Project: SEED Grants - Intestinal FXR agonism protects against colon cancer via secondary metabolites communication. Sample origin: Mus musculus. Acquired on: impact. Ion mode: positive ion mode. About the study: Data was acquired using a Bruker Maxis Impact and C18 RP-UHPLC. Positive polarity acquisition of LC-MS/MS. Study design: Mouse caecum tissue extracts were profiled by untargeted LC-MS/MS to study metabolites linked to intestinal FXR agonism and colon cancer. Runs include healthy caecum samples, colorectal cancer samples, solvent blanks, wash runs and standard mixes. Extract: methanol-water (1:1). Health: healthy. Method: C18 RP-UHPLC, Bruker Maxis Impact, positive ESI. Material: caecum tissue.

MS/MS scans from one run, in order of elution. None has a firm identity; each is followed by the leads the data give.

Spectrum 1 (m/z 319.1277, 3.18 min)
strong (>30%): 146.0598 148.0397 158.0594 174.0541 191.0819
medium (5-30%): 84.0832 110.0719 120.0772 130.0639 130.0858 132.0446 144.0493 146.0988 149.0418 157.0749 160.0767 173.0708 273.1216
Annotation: Best ion formula, uncertain: C16H19N2O5+.
Assigned peaks: 273.1216 C15H17N2O3+ loss of CH2O2; 191.0819 C10H11N2O2+ loss of C6H8O3; 174.0541 C10H8NO2+ loss of C6H11NO3; 173.0708 C10H9N2O+ loss of C6H10O4; 158.0594 C10H8NO+ loss of C6H11NO4; 157.0749 C10H9N2+ loss of C6H10O5; 148.0397 C8H6NO2+ loss of C8H13NO3; 146.0598 C9H8NO+ loss of C7H11NO4; 132.0446 C8H6NO+ loss of C8H13NO4; 130.0858 C6H12NO2+ loss of C10H7NO3; 130.0639 C9H8N+ loss of C7H11NO5

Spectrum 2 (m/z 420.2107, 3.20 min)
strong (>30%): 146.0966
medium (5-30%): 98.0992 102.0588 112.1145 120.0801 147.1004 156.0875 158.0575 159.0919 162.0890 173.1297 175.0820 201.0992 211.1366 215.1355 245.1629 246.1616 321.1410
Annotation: Small ions: 159.0919 C10H11N2+, 146.0966 C10H12N+, 120.0801 C8H10N+. Formula: undetermined. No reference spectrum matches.

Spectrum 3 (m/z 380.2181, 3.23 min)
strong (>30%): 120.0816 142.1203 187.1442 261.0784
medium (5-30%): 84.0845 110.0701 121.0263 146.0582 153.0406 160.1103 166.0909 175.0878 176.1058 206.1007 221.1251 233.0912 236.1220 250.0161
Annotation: Best ion formula, uncertain: C19H30N3O5+.
